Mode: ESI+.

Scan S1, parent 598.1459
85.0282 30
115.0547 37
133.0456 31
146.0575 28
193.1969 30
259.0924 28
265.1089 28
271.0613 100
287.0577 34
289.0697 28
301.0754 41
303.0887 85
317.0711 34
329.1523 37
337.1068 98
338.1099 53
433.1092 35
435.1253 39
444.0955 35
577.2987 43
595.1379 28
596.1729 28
Low-mass fragments fit 115.0547 C9H7+, 85.0282 C4H5O2+. RT 163 s.

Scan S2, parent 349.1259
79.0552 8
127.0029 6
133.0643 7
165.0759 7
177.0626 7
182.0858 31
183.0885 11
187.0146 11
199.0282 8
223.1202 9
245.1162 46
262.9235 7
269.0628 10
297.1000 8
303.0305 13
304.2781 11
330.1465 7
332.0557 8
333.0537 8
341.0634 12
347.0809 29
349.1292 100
Low-mass fragments fit 127.0029 C5H3O4+, 79.0552 C6H7+. RT 177 s.

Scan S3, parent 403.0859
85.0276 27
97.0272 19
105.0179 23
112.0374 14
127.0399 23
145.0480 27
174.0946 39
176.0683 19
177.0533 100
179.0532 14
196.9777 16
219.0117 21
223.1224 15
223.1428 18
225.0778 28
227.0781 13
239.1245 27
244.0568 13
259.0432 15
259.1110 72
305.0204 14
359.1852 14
Ion formula probably C16H19O12+. This scan alone may not settle the call. RT 96 s.

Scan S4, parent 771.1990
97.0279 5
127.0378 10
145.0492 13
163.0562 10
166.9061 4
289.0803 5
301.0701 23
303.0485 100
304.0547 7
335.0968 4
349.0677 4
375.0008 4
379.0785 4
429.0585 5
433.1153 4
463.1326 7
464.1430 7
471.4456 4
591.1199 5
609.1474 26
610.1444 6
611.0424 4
Likely formula C33H38O21 ([M+H]+, ion C33H39O21+). RT 137 s.
Annotated peaks: 591.1199 C23H27O18+; 463.1326 C15H27O16+; 303.0485 C15H11O7+; 301.0701 C16H13O6+; 145.0492 C6H9O4+; 127.0378 C6H7O3+; 97.0279 C5H5O2+

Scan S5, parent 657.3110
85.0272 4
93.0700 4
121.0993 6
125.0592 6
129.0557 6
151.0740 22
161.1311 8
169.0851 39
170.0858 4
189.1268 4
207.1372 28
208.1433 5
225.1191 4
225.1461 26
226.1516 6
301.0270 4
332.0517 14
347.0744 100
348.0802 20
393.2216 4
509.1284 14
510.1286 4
Ion formula probably C32H49O14+. RT 159 s.
Annotated peaks: 347.0744 C17H15O8+; 207.1372 C13H19O2+; 189.1268 C13H17O+; 169.0851 C9H13O3+; 161.1311 C12H17+; 151.0740 C9H11O2+; 129.0557 C6H9O3+; 125.0592 C7H9O2+; 93.0700 C7H9+; 85.0272 C4H5O2+

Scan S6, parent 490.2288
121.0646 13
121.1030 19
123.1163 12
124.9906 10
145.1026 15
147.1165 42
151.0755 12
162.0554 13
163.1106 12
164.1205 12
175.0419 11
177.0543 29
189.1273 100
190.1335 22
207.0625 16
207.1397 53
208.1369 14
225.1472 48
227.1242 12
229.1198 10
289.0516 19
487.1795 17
Ion formula probably C22H36NO11+. RT 131 s.
Annotated peaks: 225.1472 C13H21O3+; 189.1273 C13H17O+; 177.0543 C10H9O3+; 163.1106 C11H15O+; 162.0554 C9H8NO2+; 151.0755 C9H11O2+; 147.1165 C11H15+; 123.1163 C9H15+; 121.0646 C8H9O+

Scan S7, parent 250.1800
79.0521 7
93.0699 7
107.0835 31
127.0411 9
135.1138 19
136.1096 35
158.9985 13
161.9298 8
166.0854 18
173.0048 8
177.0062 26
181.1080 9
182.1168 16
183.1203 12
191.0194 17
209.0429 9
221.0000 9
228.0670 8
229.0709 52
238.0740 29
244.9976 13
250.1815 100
Ion formula probably C15H24NO2+. Some main peaks are unassigned, so the spectrum may be mixed. RT 156 s.

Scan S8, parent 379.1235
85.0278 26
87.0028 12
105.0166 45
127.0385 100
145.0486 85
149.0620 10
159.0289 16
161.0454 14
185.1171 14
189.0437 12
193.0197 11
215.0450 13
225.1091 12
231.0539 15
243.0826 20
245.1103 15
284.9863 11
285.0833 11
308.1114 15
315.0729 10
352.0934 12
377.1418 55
Ion formula probably C15H23O11+. RT 109 s.
Annotated peaks: 315.0729 C13H15O9+ (C2H8O2 lost); 285.0833 C9H17O10+ (C6H6O lost); 185.1171 C10H17O3+; 161.0454 C6H9O5+; 159.0289 C6H7O5+; 145.0486 C6H9O4+; 127.0385 C6H7O3+; 85.0278 C4H5O2+

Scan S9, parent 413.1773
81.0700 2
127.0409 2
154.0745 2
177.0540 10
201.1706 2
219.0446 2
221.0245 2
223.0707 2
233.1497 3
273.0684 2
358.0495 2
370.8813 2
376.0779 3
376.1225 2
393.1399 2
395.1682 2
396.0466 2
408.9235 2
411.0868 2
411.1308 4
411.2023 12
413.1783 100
Losses from the precursor: H2O to 395.1682. Low-mass fragments fit 81.0700 C6H9+. RT 104 s.

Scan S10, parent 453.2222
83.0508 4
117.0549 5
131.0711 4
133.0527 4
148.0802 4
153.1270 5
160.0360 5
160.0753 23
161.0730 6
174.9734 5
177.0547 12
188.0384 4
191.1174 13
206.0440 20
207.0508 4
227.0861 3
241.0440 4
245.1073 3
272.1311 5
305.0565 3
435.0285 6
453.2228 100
Low-mass fragments fit 117.0549 C5H9O3+. Tentative formulas, best first: C22H33N2O8+ (82% of fragment height). RT 92 s.

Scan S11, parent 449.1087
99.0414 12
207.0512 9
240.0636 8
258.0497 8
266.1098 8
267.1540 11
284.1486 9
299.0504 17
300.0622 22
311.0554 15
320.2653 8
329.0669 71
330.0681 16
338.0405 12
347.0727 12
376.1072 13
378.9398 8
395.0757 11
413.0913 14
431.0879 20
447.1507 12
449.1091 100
Ion formula C21H21O11+; adduct and structure open. RT 127 s.

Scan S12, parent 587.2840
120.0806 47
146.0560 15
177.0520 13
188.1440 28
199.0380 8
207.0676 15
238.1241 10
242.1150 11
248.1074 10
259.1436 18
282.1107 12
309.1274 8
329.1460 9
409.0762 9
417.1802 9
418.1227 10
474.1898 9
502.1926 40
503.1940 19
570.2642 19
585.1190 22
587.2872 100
Likely formula C33H38N4O6 ([M+H]+, ion C33H39N4O6+). This scan alone may not settle the call. RT 178 s.
Annotated peaks: 570.2642 C33H36N3O6+ (NH3 lost); 502.1926 C28H28N3O6+ (C5H11N lost); 474.1898 C28H28NO6+; 329.1460 C13H21N4O6+; 309.1274 C23H17O+; 259.1436 C15H19N2O2+; 248.1074 C17H14NO+; 238.1241 C16H16NO+; 199.0380 C12H7O3+; 188.1440 C13H18N+; 177.0520 C5H9N2O5+; 146.0560 C4H8N3O3+; 120.0806 C8H10N+

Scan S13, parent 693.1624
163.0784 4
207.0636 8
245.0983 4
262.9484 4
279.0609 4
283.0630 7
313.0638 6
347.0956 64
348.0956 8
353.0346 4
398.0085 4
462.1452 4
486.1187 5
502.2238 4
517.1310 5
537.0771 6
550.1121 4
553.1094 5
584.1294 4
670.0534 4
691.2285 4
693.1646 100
Ion formula probably C29H34NaO18+. RT 135 s.
Annotated peaks: 693.1646 C29H34NaO18+ precursor; 517.1310 C23H26NaO12+; 283.0630 C7H16NaO10+; 279.0609 C15H12NaO4+; 262.9484 CH4NaO14+; 245.0983 C9H18NaO6+

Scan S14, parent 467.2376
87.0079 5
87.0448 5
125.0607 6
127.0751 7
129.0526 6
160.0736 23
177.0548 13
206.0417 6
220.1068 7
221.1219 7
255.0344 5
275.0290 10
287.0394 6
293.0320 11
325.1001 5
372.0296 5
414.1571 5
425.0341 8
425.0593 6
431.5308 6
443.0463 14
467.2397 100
Low-mass fragments fit 125.0607 C7H9O2+, 87.0448 C4H7O2+, 87.0079 C3H3O3+. RT 93 s.

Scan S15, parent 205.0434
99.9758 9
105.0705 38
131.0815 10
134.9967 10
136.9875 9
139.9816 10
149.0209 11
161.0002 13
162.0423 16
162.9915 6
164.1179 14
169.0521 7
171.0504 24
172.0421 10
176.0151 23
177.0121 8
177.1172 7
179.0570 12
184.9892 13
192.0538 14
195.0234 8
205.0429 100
Losses from the precursor: C2H4 to 177.0121. Low-mass fragments fit 105.0705 C8H9+. RT 156 s.

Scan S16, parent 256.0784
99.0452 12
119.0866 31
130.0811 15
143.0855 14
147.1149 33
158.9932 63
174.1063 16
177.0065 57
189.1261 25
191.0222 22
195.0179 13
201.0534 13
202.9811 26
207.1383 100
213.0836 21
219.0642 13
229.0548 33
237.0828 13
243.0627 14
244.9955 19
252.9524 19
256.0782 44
Low-mass fragments fit 143.0855 C11H11+, 99.0452 C5H7O2+. RT 130 s.

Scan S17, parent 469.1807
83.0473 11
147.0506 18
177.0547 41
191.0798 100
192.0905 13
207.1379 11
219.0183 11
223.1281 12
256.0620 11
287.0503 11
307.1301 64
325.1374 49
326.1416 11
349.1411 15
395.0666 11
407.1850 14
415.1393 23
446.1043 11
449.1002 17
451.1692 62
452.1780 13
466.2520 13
Losses from the precursor: H2O to 451.1692, C6H10O5 to 307.1301. Tentative formulas, best first: C17H35NaO11P+ (84% of fragment height). RT 143 s.

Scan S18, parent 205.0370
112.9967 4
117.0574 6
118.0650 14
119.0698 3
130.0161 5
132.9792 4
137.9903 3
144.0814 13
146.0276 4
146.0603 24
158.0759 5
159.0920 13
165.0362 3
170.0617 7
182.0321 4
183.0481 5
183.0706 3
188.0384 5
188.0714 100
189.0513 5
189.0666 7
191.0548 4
No annotation. RT 75 s.

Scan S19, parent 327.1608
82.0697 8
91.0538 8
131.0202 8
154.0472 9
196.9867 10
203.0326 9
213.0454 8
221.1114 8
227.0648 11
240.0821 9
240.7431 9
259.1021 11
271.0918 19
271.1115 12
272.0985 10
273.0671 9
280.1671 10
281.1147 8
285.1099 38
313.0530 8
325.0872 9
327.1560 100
Ion formula C20H23O4+; adduct and structure open. This scan alone may not settle the call. RT 97 s.

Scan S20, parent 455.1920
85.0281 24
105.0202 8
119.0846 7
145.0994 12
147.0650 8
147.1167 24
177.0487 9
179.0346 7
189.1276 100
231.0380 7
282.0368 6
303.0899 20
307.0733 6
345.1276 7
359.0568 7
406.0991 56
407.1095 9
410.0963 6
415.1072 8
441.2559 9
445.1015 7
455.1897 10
Ion formula probably C22H31O10+. RT 131 s.
Annotated peaks: 455.1897 C22H31O10+ precursor; 189.1276 C13H17O+; 179.0346 C9H7O4+; 147.1167 C11H15+; 147.0650 C6H11O4+; 119.0846 C9H11+; 85.0281 C4H5O2+

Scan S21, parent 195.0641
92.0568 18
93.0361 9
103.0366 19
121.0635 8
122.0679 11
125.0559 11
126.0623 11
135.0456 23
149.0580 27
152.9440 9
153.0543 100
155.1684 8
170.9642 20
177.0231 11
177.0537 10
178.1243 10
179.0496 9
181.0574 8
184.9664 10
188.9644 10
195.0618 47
Likely formula C10H10O4 ([M+H]+, ion C10H11O4+). RT 113 s.

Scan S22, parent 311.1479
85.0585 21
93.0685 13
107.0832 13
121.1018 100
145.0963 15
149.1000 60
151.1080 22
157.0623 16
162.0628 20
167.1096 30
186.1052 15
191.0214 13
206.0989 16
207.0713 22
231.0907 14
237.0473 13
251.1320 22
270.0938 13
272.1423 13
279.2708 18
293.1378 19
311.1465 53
Ion formula probably C16H23O6+. Some main peaks are unassigned, so the spectrum may be mixed. RT 189 s.

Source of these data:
Organism: Citrus sinensis
Mass spectrometer: maXis 4G
Preparation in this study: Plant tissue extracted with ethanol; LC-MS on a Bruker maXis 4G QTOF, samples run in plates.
Strain: Valencia
Hlb disease rating: 4
Material: Leaf
Genotype: rootstock: Swingle
Health: Sick
Study: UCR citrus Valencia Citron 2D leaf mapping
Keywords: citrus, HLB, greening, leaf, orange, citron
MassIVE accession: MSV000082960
